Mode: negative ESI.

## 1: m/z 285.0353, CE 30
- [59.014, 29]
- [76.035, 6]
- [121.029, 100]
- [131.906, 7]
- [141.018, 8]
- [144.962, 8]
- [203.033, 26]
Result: Formula candidates: C13H14ClO3S- (57% of fragment height). The spectrum may be mixed. RT 22.9 min.

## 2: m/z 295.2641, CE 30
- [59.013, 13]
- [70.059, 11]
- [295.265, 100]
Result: Best ion formula, uncertain: C19H35O2-. This scan alone may not settle the call. The spectrum may be mixed. RT 23.0 min.
Annotated peaks: m/z 59.013 C2H3O2-; m/z 295.265 precursor
Chance of each structure for C19H36O2 [M-H]-: 4% [(E)-heptadec-8-enyl] acetate, CCCCCCCCC=CCCCCCCCOC(C)=O; 4% 11Z-Heptadecenyl acetate, CCCCCC=CCCCCCCCCCCOC(C)=O; 3% [(E)-heptadec-12-enyl] acetate, CCCCC=CCCCCCCCCCCCOC(C)=O; 89% not listed

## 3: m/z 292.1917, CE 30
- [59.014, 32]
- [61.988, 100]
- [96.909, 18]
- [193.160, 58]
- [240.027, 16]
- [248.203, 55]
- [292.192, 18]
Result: Best ion formula, uncertain: C17H26NO3-. Another ion of the same compound would help confirm this. The spectrum may be mixed. RT 22.9 min.
Annotated peaks: m/z 59.014 C2H3O2-; m/z 193.160 C13H21O- (C4H5NO2 lost); m/z 248.203 C16H26NO- (CO2 lost); m/z 292.192 precursor

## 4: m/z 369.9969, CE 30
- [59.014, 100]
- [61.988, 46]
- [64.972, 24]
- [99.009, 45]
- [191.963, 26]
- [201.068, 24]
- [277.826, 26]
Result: Unassigned. The spectrum may be mixed. RT 22.9 min.

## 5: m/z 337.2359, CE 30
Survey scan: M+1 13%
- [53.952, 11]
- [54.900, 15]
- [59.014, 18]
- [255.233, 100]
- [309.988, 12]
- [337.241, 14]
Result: Best ion formula, uncertain: C18H34NaO4-. Another ion of the same compound would help confirm this. RT 22.9 min.
Annotated peaks: m/z 59.014 C2H3O2-; m/z 255.233 C16H31O2- (C2H3NaO2 lost)

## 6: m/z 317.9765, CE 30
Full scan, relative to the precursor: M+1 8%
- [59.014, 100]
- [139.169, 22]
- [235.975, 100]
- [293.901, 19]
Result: Likely salt cluster ion: C6H11NO8PNaK-. This scan alone may not settle the call. RT 22.9 min.

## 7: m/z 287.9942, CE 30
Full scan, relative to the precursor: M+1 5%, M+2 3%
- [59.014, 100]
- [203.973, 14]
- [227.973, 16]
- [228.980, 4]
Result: Formula candidates: C8H8N3O5P2- (91% of fragment height). Top candidate: [M-H]- of C8H9N3O5P2. Assuming C8H8N3O5P2-: assigned ions: 227.973 C6H4N3O3P2-, 203.973 C4H4N3O3P2-, 59.014 C2H3O2-. Losses from the precursor: C2H4O2 to 227.973. RT 22.9 min.

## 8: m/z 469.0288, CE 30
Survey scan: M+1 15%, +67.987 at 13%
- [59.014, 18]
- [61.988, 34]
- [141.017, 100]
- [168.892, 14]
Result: Likely salt cluster ion: C12H18O12Na5-. This scan alone may not settle the call. RT 22.9 min.

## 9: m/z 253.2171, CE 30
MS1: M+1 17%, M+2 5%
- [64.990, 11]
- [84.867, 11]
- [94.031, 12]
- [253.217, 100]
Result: Best ion formula, uncertain: C16H29O2-. RT 22.9 min.

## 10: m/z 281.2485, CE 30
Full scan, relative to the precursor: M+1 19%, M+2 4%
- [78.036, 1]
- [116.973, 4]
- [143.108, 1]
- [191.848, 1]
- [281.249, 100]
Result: Best ion formula, uncertain: C18H33O2-. RT 22.9 min.

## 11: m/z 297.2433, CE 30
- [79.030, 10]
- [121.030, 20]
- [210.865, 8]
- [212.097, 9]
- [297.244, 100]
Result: The ion is C18H33O3-. This scan alone may not settle the call. The spectrum may be mixed. RT 22.9 min.

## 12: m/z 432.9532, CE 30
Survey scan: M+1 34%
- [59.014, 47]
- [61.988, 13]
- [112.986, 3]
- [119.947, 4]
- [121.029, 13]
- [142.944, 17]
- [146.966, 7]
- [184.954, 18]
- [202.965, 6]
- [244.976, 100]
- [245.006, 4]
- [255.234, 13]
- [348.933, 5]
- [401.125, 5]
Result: Likely inorganic or metal-containing ion. RT 22.9 min.

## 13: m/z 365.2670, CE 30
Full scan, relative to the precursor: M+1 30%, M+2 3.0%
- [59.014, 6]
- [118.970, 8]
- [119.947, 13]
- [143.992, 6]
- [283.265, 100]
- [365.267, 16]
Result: Best ion formula, uncertain: C20H38NaO4-. Another ion of the same compound would help confirm this. RT 22.9 min.
Annotated peaks: m/z 59.014 C2H3O2-; m/z 283.265 C18H35O2- (C2H3NaO2 lost); m/z 365.267 precursor

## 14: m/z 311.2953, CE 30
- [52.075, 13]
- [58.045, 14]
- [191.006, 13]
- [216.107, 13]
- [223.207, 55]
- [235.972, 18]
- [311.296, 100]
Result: The ion is C20H39O2-. The spectrum may be mixed. RT 22.9 min.

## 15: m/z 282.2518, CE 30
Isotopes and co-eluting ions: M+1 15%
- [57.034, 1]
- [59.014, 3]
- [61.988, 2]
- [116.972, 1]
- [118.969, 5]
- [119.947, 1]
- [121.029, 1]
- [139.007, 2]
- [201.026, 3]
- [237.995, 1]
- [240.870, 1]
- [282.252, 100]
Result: Best ion formula, uncertain: C18H33O2-. The selected precursor is its M+1 isotope peak. RT 22.9 min.

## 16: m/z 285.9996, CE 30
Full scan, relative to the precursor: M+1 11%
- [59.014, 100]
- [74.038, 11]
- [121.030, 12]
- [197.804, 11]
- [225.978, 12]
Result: Formula candidates: C11H6F2NO4S- (72% of fragment height). Losses from the precursor: C2H4O2 to 225.978. RT 22.9 min.

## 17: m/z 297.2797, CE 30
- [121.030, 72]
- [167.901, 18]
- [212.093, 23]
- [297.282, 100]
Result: The ion is C19H37O2-. The spectrum may be mixed. RT 22.9 min.

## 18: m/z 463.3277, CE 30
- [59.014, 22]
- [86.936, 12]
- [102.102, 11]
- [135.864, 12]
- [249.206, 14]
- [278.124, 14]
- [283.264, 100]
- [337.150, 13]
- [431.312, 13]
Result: Best ion formula, uncertain: C24H47O8-. Another ion of the same compound would help confirm this. The spectrum may be mixed. RT 22.9 min.
Annotated peaks: m/z 59.014 C2H3O2-; m/z 283.264 C18H35O2-

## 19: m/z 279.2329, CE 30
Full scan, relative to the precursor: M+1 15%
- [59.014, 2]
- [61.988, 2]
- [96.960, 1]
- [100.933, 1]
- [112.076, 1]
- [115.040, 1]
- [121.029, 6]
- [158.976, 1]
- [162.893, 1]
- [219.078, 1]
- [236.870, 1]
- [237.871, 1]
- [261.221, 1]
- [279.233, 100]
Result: The ion is C18H31O2-. RT 22.9 min.

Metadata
Source: Caenorhabditis elegans
Acquired on: Thermo Orbitrap ID-X Tribrid
Material: whole worms (day 1 adults)
Medium: NGM plates with OP50, 51 mM NaCl
Genotype: wild type
Method: negative mode lipidomics, C18
Time: day 1 adult
Sample: sample source: C.Elegans tissue
Title: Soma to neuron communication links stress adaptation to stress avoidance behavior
